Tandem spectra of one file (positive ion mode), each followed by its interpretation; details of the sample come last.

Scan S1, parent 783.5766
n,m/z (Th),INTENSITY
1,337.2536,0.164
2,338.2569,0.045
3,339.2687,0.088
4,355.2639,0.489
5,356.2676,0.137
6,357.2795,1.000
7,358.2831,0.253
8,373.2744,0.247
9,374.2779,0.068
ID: Tentatively CC(CCC(=O)O)C1CCC2C3C(O)CC4CC(OC(=O)CCC(C)C5CCC6C7C(O)CC8CC(O)CCC8(C)C7CC(O)C56C)CCC4(C)C3CCC12C or a related isomer (C48H78O8, [M+H]+). (p = 0.52). Elutes at 6.1 min.
Peaks:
  373.2744 = C24H37O3+
  357.2795 = C24H37O2+
  355.2639 = C24H35O2+
  339.2687 = C24H35O+
  337.2536 = C24H33O+
Ranked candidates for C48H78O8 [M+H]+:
  CC(CCC(=O)O)C1CCC2C3C(O)CC4CC(OC(=O)CCC(C)C5CCC6C7C(O)CC8CC(O)CCC8(C)C7CC(O)C56C)CCC4(C)C3CCC12C 0.38
  CC(CCC(=O)OC1CCC2(C)C(C1)CC(O)C1C2CC(O)C2(C)C(C(C)CCC(=O)O)CCC12)C1CCC2C3CCC4CC(O)CCC4(C)C3CC(O)C12C 0.10
  CC(CCC(=O)OC1CCC2(C)C(C1)CC(O)C1C2CC(O)C2(C)C(C(C)CCC(=O)O)CCC12)C1CCC2C3C(O)CC4CC(O)CCC4(C)C3CCC12C 0.07
  not listed 0.45

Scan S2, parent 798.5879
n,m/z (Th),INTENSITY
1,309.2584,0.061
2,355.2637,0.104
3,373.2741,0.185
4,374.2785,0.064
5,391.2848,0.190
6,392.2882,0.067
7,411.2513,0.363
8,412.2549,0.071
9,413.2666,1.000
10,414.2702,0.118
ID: The ion is C48H80NO8+. This ion alone may not settle the call. Elutes at 5.8 min.

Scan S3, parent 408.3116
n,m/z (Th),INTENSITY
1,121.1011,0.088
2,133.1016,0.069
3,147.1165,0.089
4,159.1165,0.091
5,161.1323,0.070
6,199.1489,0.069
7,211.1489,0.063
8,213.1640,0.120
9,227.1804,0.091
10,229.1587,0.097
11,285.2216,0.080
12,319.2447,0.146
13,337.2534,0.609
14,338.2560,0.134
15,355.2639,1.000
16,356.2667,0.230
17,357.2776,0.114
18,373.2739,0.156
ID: Tentatively 7alpha-hydroxy-3-oxo-5beta-cholan-24-oate, CC(CCC(=O)O)C1CCC2C3C(O)CC4CC(=O)CCC4(C)C3CCC12C or a related isomer (C24H38O4, [M+NH4]+). Likely class: Steroids and steroid derivatives. (p = 0.68). Elutes at 6.1 min.
Peaks:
  373.2739 = C24H37O3+ (loss of H2O + NH3)
  355.2639 = C24H35O2+ (loss of 2 H2O + NH3)
  337.2534 = C24H33O+ (loss of H9NO3)
  213.1640 = C16H21+ (loss of C8H21NO4)
  211.1489 = C16H19+ (loss of C8H23NO4)
  199.1489 = C15H19+
  161.1323 = C12H17+
  159.1165 = C12H15+
  147.1165 = C11H15+
  133.1016 = C10H13+
  121.1011 = C9H13+
Ranked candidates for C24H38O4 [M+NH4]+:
  7alpha-hydroxy-3-oxo-5beta-cholan-24-oate, CC(CCC(=O)O)C1CCC2C3C(O)CC4CC(=O)CCC4(C)C3CCC12C 0.41
  12alpha-hydroxy-3-oxo-5beta-cholan-24-oate, CC(CCC(=O)O)C1CCC2C3CCC4CC(=O)CCC4(C)C3CC(O)C12C 0.24
  3beta-Hydroxy-11-oxo-5beta-cholan-24-oic Acid, CC(CCC(=O)O)C1CCC2C3CCC4CC(O)CCC4(C)C3C(=O)CC12C 0.06
  CC(CCC(=O)O)C1CCC2C3CC(=O)C4CC(O)CCC4(C)C3CCC12C 0.05
  not listed 0.24

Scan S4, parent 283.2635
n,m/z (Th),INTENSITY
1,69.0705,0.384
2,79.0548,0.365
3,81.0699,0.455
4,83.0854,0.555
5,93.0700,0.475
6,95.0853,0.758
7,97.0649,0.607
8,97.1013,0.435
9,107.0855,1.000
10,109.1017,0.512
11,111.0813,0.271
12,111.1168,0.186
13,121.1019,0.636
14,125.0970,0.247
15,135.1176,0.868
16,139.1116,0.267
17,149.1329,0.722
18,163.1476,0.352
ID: Likely formula C18H34O2 ([M+H]+, ion C18H35O2+). Likely class: Fatty Acyls. (p = 0.86). Elutes at 7.2 min.
Peaks:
  149.1329 = C11H17+ (loss of C7H18O2)
  139.1116 = C9H15O+ (loss of C9H20O)
  135.1176 = C10H15+ (loss of C8H20O2)
  125.0970 = C8H13O+ (loss of C10H22O)
  121.1019 = C9H13+ (loss of C9H22O2)
  111.1168 = C8H15+ (loss of C10H20O2)
  111.0813 = C7H11O+ (loss of C11H24O)
  109.1017 = C8H13+ (loss of C10H22O2)
  107.0855 = C8H11+ (loss of C10H24O2)
  97.1013 = C7H13+ (loss of C11H22O2)
  97.0649 = C6H9O+ (loss of C12H26O)
  95.0853 = C7H11+ (loss of C11H24O2)
  93.0700 = C7H9+ (loss of C11H26O2)
  83.0854 = C6H11+
  81.0699 = C6H9+
  79.0548 = C6H7+
  69.0705 = C5H9+

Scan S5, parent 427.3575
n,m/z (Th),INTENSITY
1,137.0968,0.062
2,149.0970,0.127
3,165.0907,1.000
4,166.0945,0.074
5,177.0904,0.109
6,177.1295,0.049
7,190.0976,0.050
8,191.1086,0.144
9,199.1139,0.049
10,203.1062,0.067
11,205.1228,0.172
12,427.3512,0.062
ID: Likely formula C29H46O2 ([M+H]+, ion C29H47O2+). Likely class: Prenol lipids. A better scan would help confirm this. (p = 0.70). Elutes at 8.3 min.
Peaks:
  205.1228 = C13H17O2+
  203.1062 = C13H15O2+
  177.0904 = C11H13O2+
  165.0907 = C10H13O2+
  149.0970 = C10H13O+
  137.0968 = C9H13O+
Ranked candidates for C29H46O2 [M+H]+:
  CC(C)=CCCC(C)=CCCC(C)CCCC1(C)CCc2c(C)c(O)c(C)c(C)c2O1 0.30
  CC(C)=CCCC(C)=CCCC(C)=CCCC(C)CCc1c(C)c(O)c(C)c(C)c1O 0.05
  not listed 0.65

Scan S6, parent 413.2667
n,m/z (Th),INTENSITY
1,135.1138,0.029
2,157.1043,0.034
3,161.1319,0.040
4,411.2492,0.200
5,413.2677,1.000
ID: The ion is C24H38NaO4+. A better scan would help confirm this. Elutes at 5.6 min.

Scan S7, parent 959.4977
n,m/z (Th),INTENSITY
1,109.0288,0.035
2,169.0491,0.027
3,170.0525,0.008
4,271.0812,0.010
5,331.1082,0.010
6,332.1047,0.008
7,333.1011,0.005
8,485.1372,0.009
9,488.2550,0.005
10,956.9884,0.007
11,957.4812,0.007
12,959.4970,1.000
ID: Likely formula C49H76O17 ([M+Na]+, ion C49H76NaO17+). Likely class: Prenol lipids. This ion alone may not settle the call. (p = 0.82). Elutes at 6.7 min.
Peaks:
  959.4970 = C49H76NaO17+ precursor
  488.2550 = C29H37NaO5+•
  332.1047 = C21H16O4+•
  271.0812 = C12H15O7+
  169.0491 = C8H9O4+
  109.0288 = C6H5O2+

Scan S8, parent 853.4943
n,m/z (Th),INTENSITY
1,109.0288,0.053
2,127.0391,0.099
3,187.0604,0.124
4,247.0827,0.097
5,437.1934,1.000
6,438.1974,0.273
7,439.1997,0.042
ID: The ion is C45H73O15+. Elutes at 5.9 min.

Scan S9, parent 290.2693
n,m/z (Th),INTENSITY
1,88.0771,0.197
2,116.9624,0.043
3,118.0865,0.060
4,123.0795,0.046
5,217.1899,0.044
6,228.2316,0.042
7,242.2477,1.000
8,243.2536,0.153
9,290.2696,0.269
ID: Best ion formula, uncertain: C16H36NO3+. This ion alone may not settle the call. (p = 0.66). Elutes at 5.4 min.
Peaks:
  290.2696 = C16H36NO3+ precursor
  242.2477 = C15H32NO+ (loss of CH4O2)
  118.0865 = C5H12NO2+ (loss of C11H24O)

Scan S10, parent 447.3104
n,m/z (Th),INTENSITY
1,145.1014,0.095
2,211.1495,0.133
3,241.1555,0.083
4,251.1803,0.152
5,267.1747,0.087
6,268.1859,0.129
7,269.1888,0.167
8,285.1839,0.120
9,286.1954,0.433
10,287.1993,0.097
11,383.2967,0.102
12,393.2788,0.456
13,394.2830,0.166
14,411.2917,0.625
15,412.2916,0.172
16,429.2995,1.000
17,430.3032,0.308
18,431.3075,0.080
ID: The ion is C27H43O5+. Elutes at 5.6 min.

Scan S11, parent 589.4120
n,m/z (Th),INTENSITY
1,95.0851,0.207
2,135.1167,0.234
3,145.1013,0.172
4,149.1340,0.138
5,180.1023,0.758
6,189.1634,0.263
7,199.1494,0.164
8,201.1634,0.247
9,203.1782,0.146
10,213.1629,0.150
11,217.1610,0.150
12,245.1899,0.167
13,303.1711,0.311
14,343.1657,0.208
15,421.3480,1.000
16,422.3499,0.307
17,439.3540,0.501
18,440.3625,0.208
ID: Best ion formula, uncertain: C35H57O7+. Elutes at 5.5 min.

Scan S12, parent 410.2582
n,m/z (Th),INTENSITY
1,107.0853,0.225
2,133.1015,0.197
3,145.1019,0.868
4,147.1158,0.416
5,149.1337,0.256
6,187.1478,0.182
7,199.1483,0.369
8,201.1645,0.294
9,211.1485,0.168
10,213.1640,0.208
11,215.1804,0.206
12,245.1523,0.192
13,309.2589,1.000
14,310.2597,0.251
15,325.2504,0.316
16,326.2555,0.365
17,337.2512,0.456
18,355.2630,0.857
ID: Small ions: 145.1019 C11H13+, 133.1015 C10H13+, 107.0853 C8H11+. No confident formula. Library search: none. Elutes at 5.8 min.

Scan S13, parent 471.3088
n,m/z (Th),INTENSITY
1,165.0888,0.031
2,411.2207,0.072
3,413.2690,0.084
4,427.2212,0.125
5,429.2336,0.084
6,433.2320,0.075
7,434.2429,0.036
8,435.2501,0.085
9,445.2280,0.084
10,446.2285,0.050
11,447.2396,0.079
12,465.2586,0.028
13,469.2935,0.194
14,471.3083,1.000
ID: The ion is C27H44NaO5+. This ion alone may not settle the call. Elutes at 5.9 min.

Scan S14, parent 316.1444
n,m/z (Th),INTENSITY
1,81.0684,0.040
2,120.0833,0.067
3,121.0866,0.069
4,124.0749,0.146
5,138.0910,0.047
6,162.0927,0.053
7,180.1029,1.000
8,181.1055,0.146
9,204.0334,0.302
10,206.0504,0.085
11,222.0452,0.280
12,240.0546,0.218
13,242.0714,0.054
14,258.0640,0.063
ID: Likely calcium adduct ion: CaC13H26NO5+. (p = 0.51). Elutes at 5.5 min.

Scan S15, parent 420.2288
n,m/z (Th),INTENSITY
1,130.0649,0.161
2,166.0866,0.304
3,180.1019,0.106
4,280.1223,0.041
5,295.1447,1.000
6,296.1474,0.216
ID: Best ion formula, uncertain: C25H30N3O3+. (p = 0.61). Elutes at 5.1 min.
Peaks:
  295.1447 = C18H19N2O2+ (loss of C7H11NO)
  180.1019 = C10H14NO2+
  166.0866 = C9H12NO2+
  130.0649 = C9H8N+

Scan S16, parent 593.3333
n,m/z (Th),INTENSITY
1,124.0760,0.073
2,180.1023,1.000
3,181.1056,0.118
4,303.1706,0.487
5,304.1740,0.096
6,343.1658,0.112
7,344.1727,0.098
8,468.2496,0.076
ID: [M+H]+ of C33H44N4O6; best candidate, uncertain: Urobilinogen, CCC1=C(C)C(Cc2[nH]c(Cc3[nH]c(CC4NC(=O)C(C)=C4CC)c(C)c3CCC(=O)O)c(CCC(=O)O)c2C)NC1=O. Likely class: Tetrapyrroles and derivatives. (p = 0.69). Elutes at 5.5 min.
Peaks:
  468.2496 = C26H34N3O5+ (loss of C7H11NO)
  343.1658 = C19H23N2O4+
  303.1706 = C17H23N2O3+
  180.1023 = C10H14NO2+
  124.0760 = C7H10NO+
Ranked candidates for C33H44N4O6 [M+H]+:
  Urobilinogen, CCC1=C(C)C(Cc2[nH]c(Cc3[nH]c(CC4NC(=O)C(C)=C4CC)c(C)c3CCC(=O)O)c(CCC(=O)O)c2C)NC1=O 0.69
  CCC1=C(C)C(Cc2[nH]c(Cc3[nH]c(CC4NC(=O)C(CC)=C4C)c(C)c3CCC(=O)O)c(CCC(=O)O)c2C)NC1=O 0.06
  not listed 0.25

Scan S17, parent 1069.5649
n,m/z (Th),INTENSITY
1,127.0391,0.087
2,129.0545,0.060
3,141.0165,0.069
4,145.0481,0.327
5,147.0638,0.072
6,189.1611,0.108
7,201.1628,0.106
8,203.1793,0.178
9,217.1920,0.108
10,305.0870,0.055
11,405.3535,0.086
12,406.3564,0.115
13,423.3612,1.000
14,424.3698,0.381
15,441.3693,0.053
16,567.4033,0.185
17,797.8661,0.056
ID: Small ions: 129.0545 C6H9O3+, 127.0391 C6H7O3+. No confident formula. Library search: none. Elutes at 5.7 min.

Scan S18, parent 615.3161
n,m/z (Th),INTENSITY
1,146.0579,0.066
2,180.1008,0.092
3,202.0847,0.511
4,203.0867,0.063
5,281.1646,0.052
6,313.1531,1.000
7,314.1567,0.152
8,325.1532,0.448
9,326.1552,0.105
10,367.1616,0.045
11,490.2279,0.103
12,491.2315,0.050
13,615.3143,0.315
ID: Likely Urobilinogen, CCC1=C(C)C(Cc2[nH]c(Cc3[nH]c(CC4NC(=O)C(C)=C4CC)c(C)c3CCC(=O)O)c(CCC(=O)O)c2C)NC1=O (C33H44N4O6, [M+Na]+). Likely class: Tetrapyrroles and derivatives. (p = 0.72). Elutes at 5.5 min.
Peaks:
  615.3143 = C33H44N4NaO6+ precursor
  367.1616 = C16H23N4O6+
  325.1532 = C17H22N2NaO3+
  313.1531 = C16H22N2NaO3+
  281.1646 = C18H21N2O+
  202.0847 = C10H13NNaO2+
  146.0579 = C7H9NNaO+
Ranked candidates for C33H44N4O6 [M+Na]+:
  Urobilinogen, CCC1=C(C)C(Cc2[nH]c(Cc3[nH]c(CC4NC(=O)C(C)=C4CC)c(C)c3CCC(=O)O)c(CCC(=O)O)c2C)NC1=O 0.72
  CCC1=C(C)C(Cc2[nH]c(Cc3[nH]c(CC4NC(=O)C(CC)=C4C)c(C)c3CCC(=O)O)c(CCC(=O)O)c2C)NC1=O 0.08
  not listed 0.20

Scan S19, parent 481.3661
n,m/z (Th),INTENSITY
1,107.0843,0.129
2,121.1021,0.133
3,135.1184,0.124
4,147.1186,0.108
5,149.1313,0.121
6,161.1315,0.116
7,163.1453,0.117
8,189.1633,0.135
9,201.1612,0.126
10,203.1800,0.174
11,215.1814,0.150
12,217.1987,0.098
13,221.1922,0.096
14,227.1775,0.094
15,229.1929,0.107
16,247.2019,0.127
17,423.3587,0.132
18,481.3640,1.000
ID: Likely formula C30H50O3 ([M+Na]+, ion C30H50NaO3+). A better scan would help confirm this. (p = 0.81). Elutes at 7.4 min.
Peaks:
  481.3640 = C30H50NaO3+ precursor
  203.1800 = C15H23+
  189.1633 = C14H21+
  121.1021 = C9H13+

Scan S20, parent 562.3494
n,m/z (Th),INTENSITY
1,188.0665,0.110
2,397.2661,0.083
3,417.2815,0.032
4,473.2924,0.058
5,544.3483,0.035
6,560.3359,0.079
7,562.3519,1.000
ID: Phe-DCA, CC(CCC(=O)NC(Cc1ccccc1)C(=O)O)C1CCC2C3CCC4CC(O)CCC4(C)C3CC(O)C12C or a close isomer (C33H49NO5, [M+Na]+). Elutes at 6.4 min.

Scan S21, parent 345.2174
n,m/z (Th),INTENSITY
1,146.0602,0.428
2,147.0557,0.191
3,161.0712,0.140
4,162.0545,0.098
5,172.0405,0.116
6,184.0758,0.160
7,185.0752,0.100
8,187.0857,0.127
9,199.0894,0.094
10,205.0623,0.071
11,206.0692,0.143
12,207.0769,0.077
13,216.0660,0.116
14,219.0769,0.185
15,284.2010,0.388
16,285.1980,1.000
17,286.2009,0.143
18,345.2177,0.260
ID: Likely formula C20H28N2O3 ([M+H]+, ion C20H29N2O3+). (p = 0.84). Elutes at 5.4 min.
Peaks:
  345.2177 = C20H29N2O3+ precursor
  284.2010 = C19H26NO+ (loss of CH3NO2)
  219.0769 = C11H11N2O3+ (loss of C9H18)
  216.0660 = C12H10NO3+ (loss of C8H19N)
  207.0769 = C10H11N2O3+ (loss of C10H18)
  206.0692 = C10H10N2O3+•
  184.0758 = C12H10NO+ (loss of C8H19NO2)
  172.0405 = C10H6NO2+ (loss of C10H23NO)
  162.0545 = C9H8NO2+ (loss of C11H21NO)
  161.0712 = C9H9N2O+ (loss of C11H20O2)
  147.0557 = C8H7N2O+ (loss of C12H22O2)
  146.0602 = C9H8NO+ (loss of C11H21NO2)

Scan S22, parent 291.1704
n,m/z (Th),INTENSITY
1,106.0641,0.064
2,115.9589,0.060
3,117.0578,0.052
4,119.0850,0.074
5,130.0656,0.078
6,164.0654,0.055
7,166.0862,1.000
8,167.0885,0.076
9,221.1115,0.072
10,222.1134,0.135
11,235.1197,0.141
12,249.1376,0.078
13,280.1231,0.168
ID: Best ion formula, uncertain: C16H23N2O3+. (p = 0.59). Elutes at 5.1 min.
Peaks:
  222.1134 = C12H16NO3+ (loss of C4H7N)
  166.0862 = C9H12NO2+ (loss of C7H11NO)
  130.0656 = C9H8N+ (loss of C7H15NO3)
  119.0850 = C9H11+ (loss of C7H12N2O3)

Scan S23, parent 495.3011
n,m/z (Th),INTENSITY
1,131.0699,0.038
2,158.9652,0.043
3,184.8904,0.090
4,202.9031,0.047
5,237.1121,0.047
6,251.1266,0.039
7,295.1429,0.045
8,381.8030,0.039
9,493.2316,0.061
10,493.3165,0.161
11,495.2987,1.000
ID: Best ion formula, uncertain: C33H39N2O2+. A better scan would help confirm this. Elutes at 9.3 min.

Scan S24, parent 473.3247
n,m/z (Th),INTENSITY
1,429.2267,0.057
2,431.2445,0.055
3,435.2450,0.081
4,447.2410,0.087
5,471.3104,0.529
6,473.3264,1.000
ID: The ion is C27H46NaO5+. A better scan would help confirm this. Elutes at 6.2 min.

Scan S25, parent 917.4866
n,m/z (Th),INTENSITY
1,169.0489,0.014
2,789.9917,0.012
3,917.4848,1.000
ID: Best ion formula, uncertain: C47H74NaO16+. A better scan would help confirm this. (p = 0.74). Elutes at 6.2 min.
Peaks:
  917.4848 = C47H74NaO16+ precursor
  169.0489 = C8H9O4+

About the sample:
Organism or sample type: Acinonyx jubatus
Instrument: maXis
Health: healthy
Method: C18 positive ESI maXis
Material: feces
Time: Day 8
Treatment: diet change to new meat diet
Dataset: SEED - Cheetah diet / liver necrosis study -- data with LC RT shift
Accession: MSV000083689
